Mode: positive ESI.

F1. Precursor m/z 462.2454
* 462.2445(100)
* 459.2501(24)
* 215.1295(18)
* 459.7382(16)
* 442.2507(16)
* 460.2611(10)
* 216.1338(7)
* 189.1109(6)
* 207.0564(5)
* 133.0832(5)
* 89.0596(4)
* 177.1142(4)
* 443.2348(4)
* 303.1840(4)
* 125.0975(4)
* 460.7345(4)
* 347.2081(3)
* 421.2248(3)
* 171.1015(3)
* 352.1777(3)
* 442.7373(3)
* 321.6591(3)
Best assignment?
Low-mass fragments fit 171.1015 C9H15O3+, 89.0596 C4H9O2+. Often a marker: 89.0596 (polyethylene glycol unit); isomers are possible. No confident formula. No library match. Observed at 229 s.

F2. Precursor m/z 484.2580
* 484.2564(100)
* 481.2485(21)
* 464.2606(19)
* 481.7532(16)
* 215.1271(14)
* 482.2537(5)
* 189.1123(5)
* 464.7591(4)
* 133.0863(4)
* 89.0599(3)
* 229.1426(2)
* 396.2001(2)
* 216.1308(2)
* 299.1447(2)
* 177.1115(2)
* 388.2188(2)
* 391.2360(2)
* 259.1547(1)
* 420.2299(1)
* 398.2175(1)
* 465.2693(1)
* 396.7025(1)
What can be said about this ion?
Low-mass fragments fit 133.0863 C6H13O3+, 89.0599 C4H9O2+. Often a marker: 133.0863 (polyethylene glycol unit); isomers are possible. No confident formula. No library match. Observed at 231 s.

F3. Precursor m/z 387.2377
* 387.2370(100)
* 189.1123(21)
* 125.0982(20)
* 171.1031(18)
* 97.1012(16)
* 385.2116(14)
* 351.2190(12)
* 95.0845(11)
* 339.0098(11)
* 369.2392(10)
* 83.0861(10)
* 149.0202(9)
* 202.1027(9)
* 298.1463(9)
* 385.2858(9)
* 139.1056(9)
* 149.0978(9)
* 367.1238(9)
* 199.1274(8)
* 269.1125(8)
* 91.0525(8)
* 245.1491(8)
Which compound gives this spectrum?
Tentative composition C20H35O7+. A better scan would help confirm this. Observed at 240 s.

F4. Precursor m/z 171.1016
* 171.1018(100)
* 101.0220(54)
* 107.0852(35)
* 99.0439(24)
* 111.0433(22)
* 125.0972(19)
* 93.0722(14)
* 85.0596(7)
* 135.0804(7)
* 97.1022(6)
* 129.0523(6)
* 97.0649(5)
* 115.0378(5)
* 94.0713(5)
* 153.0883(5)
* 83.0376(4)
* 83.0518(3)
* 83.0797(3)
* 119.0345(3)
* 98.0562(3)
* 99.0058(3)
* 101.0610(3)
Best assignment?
Composition C9H15O3+; not identified further. A better scan would help confirm this. Observed at 233 s.

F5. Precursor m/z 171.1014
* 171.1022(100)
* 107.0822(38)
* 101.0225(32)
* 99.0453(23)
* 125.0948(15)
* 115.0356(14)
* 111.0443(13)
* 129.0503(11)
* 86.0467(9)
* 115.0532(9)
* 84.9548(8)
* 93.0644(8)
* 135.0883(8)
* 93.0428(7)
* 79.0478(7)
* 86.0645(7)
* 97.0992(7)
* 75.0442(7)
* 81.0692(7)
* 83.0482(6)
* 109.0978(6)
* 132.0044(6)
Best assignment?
Ion C9H15O3+, likely [M+H]+ of C9H14O3; structure open. Observed at 234 s.

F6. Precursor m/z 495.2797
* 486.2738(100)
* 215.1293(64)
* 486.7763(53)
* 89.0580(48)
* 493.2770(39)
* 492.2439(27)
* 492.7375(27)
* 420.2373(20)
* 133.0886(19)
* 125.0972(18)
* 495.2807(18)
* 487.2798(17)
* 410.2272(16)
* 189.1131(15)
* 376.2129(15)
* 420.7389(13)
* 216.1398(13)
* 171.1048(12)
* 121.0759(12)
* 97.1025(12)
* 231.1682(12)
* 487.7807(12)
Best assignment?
Tentative composition C23H43O11+. A better scan would help confirm this. Some main peaks are unassigned, so the spectrum may be mixed. Observed at 232 s.

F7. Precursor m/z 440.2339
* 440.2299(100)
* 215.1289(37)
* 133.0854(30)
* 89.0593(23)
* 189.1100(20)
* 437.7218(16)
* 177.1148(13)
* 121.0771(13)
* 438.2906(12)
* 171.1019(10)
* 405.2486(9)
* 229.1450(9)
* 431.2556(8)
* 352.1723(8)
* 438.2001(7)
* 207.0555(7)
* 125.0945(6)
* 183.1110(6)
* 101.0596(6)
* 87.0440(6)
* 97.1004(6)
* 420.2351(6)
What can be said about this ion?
Low-mass fragments fit 171.1019 C9H15O3+, 101.0596 C5H9O2+, 97.1004 C7H13+, 89.0593 C4H9O2+, 87.0440 C4H7O2+. Often a marker: 89.0593 (polyethylene glycol unit); isomers are possible. No confident formula. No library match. Observed at 228 s.

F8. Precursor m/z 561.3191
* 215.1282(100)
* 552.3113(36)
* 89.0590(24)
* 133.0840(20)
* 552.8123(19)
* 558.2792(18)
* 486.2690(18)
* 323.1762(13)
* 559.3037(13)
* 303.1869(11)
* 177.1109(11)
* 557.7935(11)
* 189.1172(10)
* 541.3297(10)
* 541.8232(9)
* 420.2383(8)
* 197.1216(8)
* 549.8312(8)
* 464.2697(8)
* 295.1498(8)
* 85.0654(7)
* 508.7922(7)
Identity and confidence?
Low-mass fragments fit 89.0590 C4H9O2+, 85.0654 C5H9O+. Often a marker: 89.0590 (polyethylene glycol unit); isomers are possible. No confident formula. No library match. Observed at 238 s.

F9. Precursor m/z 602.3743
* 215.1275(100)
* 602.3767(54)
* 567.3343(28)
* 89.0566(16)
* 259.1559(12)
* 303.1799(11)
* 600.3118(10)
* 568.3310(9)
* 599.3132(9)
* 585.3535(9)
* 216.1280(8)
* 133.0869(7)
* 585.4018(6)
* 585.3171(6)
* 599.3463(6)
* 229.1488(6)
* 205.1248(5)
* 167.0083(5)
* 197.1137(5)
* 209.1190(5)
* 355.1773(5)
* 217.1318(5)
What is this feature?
Tentative composition C27H56NO13+. Confidence 0.63. Observed at 225 s.
Possible structures for C27H52O13 [M+NH4]+ (probability): C#CCOCCOCCOCCOCCOCCOCCOCCOCCOCCOCCOCCOCCO 0.38; other 0.62
Fragment ions: 215.1275: C11H19O4+; 259.1559: C16H21NO2+•; 303.1799: C15H27O6+; 567.3343: C27H51O12+; 568.3310: C26H50NO12+; 602.3767: precursor

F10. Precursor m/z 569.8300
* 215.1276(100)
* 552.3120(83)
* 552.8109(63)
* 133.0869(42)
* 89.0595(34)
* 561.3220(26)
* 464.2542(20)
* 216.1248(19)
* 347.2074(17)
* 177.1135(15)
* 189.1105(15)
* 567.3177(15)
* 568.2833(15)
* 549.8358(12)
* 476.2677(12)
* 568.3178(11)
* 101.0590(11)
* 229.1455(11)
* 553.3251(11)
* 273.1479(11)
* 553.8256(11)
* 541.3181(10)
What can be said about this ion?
Low-mass fragments fit 89.0595 C4H9O2+. Often a marker: 89.0595 (polyethylene glycol unit); isomers are possible. No confident formula. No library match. Observed at 237 s.

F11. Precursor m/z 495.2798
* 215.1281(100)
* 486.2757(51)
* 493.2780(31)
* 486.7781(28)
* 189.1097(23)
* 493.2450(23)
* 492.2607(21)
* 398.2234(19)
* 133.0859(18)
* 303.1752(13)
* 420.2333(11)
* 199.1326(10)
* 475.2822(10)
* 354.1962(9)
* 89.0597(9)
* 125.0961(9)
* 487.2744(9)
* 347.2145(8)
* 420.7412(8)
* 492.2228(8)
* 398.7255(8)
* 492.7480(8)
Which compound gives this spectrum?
Ion C23H43O11+, likely [M+H]+ of C23H42O11; structure open. Observed at 234 s.

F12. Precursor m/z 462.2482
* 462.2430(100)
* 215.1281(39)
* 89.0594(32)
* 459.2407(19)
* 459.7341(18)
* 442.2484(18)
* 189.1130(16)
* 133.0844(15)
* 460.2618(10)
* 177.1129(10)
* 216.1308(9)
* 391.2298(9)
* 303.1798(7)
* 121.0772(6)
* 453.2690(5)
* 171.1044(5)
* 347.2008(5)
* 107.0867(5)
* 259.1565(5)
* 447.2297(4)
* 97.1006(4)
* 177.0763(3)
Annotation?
Low-mass fragments fit 97.1006 C7H13+, 89.0594 C4H9O2+. Often a marker: 89.0594 (polyethylene glycol unit); isomers are possible. No confident formula. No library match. Observed at 230 s.

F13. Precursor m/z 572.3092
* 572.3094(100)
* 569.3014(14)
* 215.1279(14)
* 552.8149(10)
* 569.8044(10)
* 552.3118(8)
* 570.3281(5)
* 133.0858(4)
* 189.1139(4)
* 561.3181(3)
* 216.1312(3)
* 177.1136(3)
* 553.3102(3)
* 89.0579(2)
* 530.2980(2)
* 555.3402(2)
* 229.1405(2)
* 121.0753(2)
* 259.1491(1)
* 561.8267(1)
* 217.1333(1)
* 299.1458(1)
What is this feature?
Losses from the precursor: C2H2O to 530.2980. Low-mass fragments fit 133.0858 C6H13O3+, 121.0753 C7H9N2+. Often a marker: 133.0858 (polyethylene glycol unit); isomers are possible. No confident formula. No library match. Observed at 237 s.

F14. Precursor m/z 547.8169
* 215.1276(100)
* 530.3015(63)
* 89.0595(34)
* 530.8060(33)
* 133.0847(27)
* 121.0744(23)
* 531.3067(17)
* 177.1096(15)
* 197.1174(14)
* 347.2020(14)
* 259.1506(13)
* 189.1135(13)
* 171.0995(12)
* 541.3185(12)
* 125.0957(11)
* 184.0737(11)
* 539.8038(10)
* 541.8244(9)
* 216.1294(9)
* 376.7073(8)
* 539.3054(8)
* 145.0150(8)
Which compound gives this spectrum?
Low-mass fragments fit 125.0957 C8H13O+, 89.0595 C4H9O2+. Often a marker: 89.0595 (polyethylene glycol unit); isomers are possible. No confident formula. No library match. Observed at 236 s.

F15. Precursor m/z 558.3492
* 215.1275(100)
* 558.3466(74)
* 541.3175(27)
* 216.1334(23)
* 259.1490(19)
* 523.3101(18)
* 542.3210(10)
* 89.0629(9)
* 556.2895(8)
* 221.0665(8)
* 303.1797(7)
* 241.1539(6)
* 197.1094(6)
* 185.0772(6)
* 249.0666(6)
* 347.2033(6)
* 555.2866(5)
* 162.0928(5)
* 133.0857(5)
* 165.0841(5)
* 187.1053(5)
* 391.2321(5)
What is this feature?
Tentative composition C25H52NO12+. Another ion of the same compound would help confirm this. Confidence 0.87. Observed at 222 s.
Fragment ions: 133.0857: C6H13O3+; 215.1275: C11H19O4+; 303.1797: C15H27O6+; 523.3101: C25H47O11+; 558.3466: precursor

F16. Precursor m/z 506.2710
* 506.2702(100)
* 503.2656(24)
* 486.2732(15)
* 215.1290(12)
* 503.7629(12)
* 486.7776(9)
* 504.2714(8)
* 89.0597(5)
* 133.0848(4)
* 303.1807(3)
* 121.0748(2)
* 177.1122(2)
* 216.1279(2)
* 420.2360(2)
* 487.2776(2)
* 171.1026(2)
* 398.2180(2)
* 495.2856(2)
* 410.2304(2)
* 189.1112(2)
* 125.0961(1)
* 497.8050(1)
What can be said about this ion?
Tentative composition C25H41NNaO8+. Another ion of the same compound would help confirm this. Observed at 232 s.

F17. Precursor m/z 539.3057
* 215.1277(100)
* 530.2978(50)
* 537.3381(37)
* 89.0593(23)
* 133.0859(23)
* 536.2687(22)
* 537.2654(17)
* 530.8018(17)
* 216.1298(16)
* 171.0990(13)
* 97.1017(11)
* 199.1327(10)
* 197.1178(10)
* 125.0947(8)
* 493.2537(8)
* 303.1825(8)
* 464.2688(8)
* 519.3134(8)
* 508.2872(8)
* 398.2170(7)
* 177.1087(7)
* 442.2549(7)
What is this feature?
Low-mass fragments fit 133.0859 C6H13O3+, 97.1017 C7H13+, 89.0593 C4H9O2+. Often a marker: 133.0859 (polyethylene glycol unit), 89.0593 (polyethylene glycol unit); isomers are possible. No confident formula. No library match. Observed at 235 s.

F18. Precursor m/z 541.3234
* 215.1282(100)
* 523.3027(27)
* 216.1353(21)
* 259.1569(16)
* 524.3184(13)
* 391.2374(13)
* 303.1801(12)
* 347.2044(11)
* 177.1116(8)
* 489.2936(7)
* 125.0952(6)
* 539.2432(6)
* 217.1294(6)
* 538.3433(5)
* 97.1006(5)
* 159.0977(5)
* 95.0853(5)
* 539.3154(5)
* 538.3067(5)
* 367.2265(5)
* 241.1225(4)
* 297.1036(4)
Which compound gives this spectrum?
Ion C25H49O12+, likely [M+H]+ of C25H48O12; structure open. Confidence 0.88. Observed at 221 s.
Possible structures for C25H48O12 [M+H]+ (probability): O=C(O)CCCCCCCC(=O)OCCOCCOCCOCCOCCOCCOCCOCCO (in silico) 0.19; other 0.81
Fragment ions: 95.0853: C7H11+; 97.1006: C7H13+; 125.0952: C8H13O+; 177.1116: C8H17O4+; 215.1282: C11H19O4+; 241.1225: C16H17O2+; 303.1801: C15H27O6+; 347.2044: C17H31O7+

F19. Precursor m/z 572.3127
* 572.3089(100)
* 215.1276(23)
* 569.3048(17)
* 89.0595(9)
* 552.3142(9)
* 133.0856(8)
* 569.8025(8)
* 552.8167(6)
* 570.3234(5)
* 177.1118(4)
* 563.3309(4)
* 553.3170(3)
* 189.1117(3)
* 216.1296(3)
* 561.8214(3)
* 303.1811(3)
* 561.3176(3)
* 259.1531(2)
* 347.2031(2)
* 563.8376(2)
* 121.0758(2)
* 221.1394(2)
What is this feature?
Low-mass fragments fit 133.0856 C6H13O3+, 121.0758 C7H9N2+, 89.0595 C4H9O2+. Often a marker: 133.0856 (polyethylene glycol unit), 89.0595 (polyethylene glycol unit); isomers are possible. No confident formula. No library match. Observed at 238 s.

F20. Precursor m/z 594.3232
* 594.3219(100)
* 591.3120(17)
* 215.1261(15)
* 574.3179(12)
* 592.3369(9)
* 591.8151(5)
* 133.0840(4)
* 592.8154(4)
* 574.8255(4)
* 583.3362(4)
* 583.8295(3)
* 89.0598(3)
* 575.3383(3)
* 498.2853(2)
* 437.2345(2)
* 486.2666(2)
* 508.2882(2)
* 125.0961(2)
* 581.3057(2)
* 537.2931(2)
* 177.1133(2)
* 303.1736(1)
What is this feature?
Tentative composition C24H49N3NaO12+. Another ion of the same compound would help confirm this. Observed at 238 s.

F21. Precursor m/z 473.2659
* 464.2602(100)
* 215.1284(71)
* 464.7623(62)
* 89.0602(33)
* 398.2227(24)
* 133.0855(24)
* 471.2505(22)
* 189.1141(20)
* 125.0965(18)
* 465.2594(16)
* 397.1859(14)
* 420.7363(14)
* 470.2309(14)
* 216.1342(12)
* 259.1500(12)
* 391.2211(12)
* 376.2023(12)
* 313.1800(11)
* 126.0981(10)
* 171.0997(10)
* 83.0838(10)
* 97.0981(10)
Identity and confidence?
Low-mass fragments fit 125.0965 C8H13O+, 89.0602 C4H9O2+. Often a marker: 89.0602 (polyethylene glycol unit); isomers are possible. No confident formula. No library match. Observed at 231 s.

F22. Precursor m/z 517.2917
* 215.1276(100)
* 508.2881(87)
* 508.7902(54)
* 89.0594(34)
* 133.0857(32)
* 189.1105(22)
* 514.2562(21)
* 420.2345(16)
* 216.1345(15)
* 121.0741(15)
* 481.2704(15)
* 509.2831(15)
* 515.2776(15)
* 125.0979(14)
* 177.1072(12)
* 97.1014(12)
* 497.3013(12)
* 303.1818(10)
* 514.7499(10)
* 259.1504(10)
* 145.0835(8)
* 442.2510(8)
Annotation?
Losses from the precursor: 2 H2O to 481.2704. Low-mass fragments fit 133.0857 C6H13O3+, 97.1014 C7H13+, 89.0594 C4H9O2+. Often a marker: 133.0857 (polyethylene glycol unit), 89.0594 (polyethylene glycol unit); isomers are possible. No confident formula. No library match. Observed at 234 s.
